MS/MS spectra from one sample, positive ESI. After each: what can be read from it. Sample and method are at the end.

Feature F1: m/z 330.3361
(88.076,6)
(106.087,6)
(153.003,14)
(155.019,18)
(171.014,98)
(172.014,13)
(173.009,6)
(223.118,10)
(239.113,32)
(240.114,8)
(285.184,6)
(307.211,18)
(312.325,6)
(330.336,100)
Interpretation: Likely formula C20H40O2 ([M+NH4]+, ion C20H44NO2+). Some main peaks are unassigned, so the spectrum may be mixed. Eluted at 5.3 min.

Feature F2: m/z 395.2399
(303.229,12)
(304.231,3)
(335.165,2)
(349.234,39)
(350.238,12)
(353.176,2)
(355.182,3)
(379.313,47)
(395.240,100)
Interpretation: Ion formula probably C20H36NaO6+. Eluted at 5.3 min.

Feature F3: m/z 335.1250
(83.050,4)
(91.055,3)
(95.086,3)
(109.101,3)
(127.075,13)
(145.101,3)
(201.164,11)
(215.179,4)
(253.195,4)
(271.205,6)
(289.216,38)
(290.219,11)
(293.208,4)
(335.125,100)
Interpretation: Low-mass fragments fit 145.101 C11H13+, 109.101 C8H13+, 95.086 C7H11+, 91.055 C7H7+, 83.050 C5H7O+. No confident formula. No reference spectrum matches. Eluted at 5.4 min.

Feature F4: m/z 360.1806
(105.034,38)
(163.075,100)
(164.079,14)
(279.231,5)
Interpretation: [M+NH4]+ of C20H22O5; best candidate, uncertain: Di(propylene glycol) dibenzoate, CC(COCC(C)OC(=O)c1ccccc1)OC(=O)c1ccccc1. Likely class: Benzene and substituted derivatives. Estimated probability 0.63. Eluted at 5.3 min.
Peak formulas, by exact mass: 105.034 C7H5O+; 163.075 C10H11O2+
Ranked candidates for C20H22O5 [M+NH4]+: Di(propylene glycol) dibenzoate, CC(COCC(C)OC(=O)c1ccccc1)OC(=O)c1ccccc1: 63%; 2-(2-benzoyloxypropoxy)propyl benzoate, CC(COC(=O)c1ccccc1)OCC(C)OC(=O)c1ccccc1: 14%; 2-(1-benzoyloxypropan-2-yloxy)propyl benzoate, CC(COC(=O)c1ccccc1)OC(C)COC(=O)c1ccccc1: 6%; 3-(3-benzoyloxypropoxy)propyl benzoate, O=C(OCCCOCCCOC(=O)c1ccccc1)c1ccccc1: 4%; not listed: 13%

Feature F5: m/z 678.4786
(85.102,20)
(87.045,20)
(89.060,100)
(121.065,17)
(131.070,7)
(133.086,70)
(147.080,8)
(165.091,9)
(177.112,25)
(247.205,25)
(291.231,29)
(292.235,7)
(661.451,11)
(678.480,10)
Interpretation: Tentatively CCCCCCCCCc1ccc(OCCOCCOCCOCCOCCOCCOCCOCCOCCOCCO)cc1 or a related isomer (C35H64O11, [M+NH4]+). Likely class: Phenol ethers. Estimated probability 0.52. Eluted at 5.4 min.
Peak formulas, by exact mass: 85.102 C6H13+; 87.045 C4H7O2+; 89.060 C4H9O2+; 121.065 C8H9O+; 131.070 C6H11O3+; 133.086 C6H13O3+; 147.080 C10H11O+; 165.091 C10H13O2+; 177.112 C8H17O4+; 247.205 C17H27O+; 291.231 C19H31O2+; 661.451 C35H65O11+ loss of NH3; 678.480 C35H68NO11+ (precursor)
Ranked candidates for C35H64O11 [M+NH4]+: CCCCCCCCCc1ccc(OCCOCCOCCOCCOCCOCCOCCOCCOCCOCCO)cc1: 18%; CCCCCCC(C)(C)c1ccc(OCCOCCOCCOCCOCCOCCOCCOCCOCCOCCO)cc1: 14%; CC(C)CC(C)CC(C)c1ccc(OCCOCCOCCOCCOCCOCCOCCOCCOCCOCCO)cc1: 6%; not listed: 62%

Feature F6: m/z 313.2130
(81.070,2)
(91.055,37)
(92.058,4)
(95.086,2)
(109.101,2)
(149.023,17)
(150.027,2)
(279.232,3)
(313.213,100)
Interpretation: Ion formula probably C19H30NaO2+. This ion alone may not settle the call. Estimated probability 0.88. Eluted at 5.4 min.
Peak formulas, by exact mass: 81.070 C6H9+; 91.055 C7H7+; 95.086 C7H11+; 109.101 C8H13+; 313.213 C19H30NaO2+ (precursor)

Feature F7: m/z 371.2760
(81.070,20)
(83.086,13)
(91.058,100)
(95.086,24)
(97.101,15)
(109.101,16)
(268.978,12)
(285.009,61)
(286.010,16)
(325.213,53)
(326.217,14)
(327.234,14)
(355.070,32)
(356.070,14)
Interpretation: Low-mass fragments fit 109.101 C8H13+, 97.101 C7H13+, 95.086 C7H11+, 83.086 C6H11+, 81.070 C6H9+. No confident formula. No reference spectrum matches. Eluted at 5.4 min.

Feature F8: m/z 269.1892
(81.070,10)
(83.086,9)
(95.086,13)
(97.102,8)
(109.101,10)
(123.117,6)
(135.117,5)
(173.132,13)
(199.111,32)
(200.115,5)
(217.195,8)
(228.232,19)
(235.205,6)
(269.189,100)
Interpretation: Ion formula probably C19H25O+. This scan alone may not settle the call. Estimated probability 0.70. Eluted at 5.4 min.
Peak formulas, by exact mass: 81.070 C6H9+; 83.086 C6H11+; 95.086 C7H11+; 97.102 C7H13+; 109.101 C8H13+; 123.117 C9H15+; 135.117 C10H15+; 173.132 C13H17+ loss of C6H8O; 199.111 C14H15O+ loss of C5H10; 269.189 C19H25O+ (precursor)

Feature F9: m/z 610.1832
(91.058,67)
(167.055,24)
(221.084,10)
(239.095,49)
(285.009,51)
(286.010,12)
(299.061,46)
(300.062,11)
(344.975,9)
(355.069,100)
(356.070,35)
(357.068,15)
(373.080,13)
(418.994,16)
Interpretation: Likely siloxane background ion. Estimated probability 0.95. Eluted at 5.4 min.

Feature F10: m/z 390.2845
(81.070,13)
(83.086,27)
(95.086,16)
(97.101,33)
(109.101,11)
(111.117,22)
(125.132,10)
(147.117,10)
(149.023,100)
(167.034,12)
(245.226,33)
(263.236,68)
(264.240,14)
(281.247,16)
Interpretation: Likely formula C20H36O6 ([M+NH4]+, ion C20H40NO6+). This scan alone may not settle the call. Estimated probability 0.74. Eluted at 5.3 min.
Peak formulas, by exact mass: 81.070 C6H9+; 83.086 C6H11+; 95.086 C7H11+; 97.101 C7H13+; 109.101 C8H13+; 111.117 C8H15+; 125.132 C9H17+; 147.117 C11H15+; 149.023 C8H5O3+; 167.034 C8H7O4+; 245.226 C18H29+; 263.236 C18H31O+; 281.247 C18H33O2+

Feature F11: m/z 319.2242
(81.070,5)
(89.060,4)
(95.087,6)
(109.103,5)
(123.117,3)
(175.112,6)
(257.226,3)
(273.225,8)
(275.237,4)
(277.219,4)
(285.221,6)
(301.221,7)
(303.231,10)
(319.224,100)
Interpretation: The ion is C18H32NaO3+. This ion alone may not settle the call. Eluted at 5.4 min.

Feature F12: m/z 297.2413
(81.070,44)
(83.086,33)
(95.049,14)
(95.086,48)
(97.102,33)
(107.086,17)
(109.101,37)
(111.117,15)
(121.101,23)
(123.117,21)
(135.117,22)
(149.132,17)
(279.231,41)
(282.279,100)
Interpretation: The ion is C18H33O3+. Estimated probability 0.97. Eluted at 5.3 min.
Peak formulas, by exact mass: 81.070 C6H9+; 83.086 C6H11+; 95.049 C6H7O+; 95.086 C7H11+; 97.102 C7H13+; 107.086 C8H11+; 109.101 C8H13+; 111.117 C8H15+; 121.101 C9H13+; 123.117 C9H15+; 135.117 C10H15+; 149.132 C11H17+; 279.231 C18H31O2+ loss of H2O

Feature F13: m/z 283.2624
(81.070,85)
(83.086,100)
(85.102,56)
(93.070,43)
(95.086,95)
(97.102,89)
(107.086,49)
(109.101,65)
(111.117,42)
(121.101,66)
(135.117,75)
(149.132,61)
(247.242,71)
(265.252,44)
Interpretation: Likely formula C18H34O2 ([M+H]+, ion C18H35O2+). Likely class: Fatty Acyls. Estimated probability 0.87. Eluted at 5.4 min.
Peak formulas, by exact mass: 81.070 C6H9+; 83.086 C6H11+; 85.102 C6H13+; 93.070 C7H9+; 95.086 C7H11+; 97.102 C7H13+; 107.086 C8H11+; 109.101 C8H13+; 111.117 C8H15+; 121.101 C9H13+; 135.117 C10H15+; 149.132 C11H17+; 247.242 C18H31+ loss of 2 H2O; 265.252 C18H33O+ loss of H2O

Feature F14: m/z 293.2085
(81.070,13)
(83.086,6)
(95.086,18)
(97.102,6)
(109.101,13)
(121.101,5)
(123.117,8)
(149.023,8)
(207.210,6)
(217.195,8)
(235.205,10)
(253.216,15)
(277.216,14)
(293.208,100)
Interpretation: Ion formula probably C16H30NaO3+. This ion alone may not settle the call. Estimated probability 0.79. Eluted at 5.3 min.
Peak formulas, by exact mass: 81.070 C6H9+; 83.086 C6H11+; 95.086 C7H11+; 97.102 C7H13+; 109.101 C8H13+; 121.101 C9H13+; 123.117 C9H15+; 207.210 C15H27+ loss of CH3NaO3; 217.195 C16H25+ loss of H5NaO3; 235.205 C16H27O+ loss of H3NaO2; 253.216 C16H29O2+ loss of HNaO; 293.208 C16H30NaO3+ (precursor)

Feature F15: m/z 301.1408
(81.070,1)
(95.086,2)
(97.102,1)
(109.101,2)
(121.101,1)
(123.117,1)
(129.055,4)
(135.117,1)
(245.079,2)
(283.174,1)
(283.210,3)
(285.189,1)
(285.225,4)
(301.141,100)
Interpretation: Ion formula probably C16H22NaO4+. This scan alone may not settle the call. Eluted at 5.3 min.

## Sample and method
Acquired on: Q Exactive
Run type: blank
Dataset: MS Human Habitat Group 4
Repository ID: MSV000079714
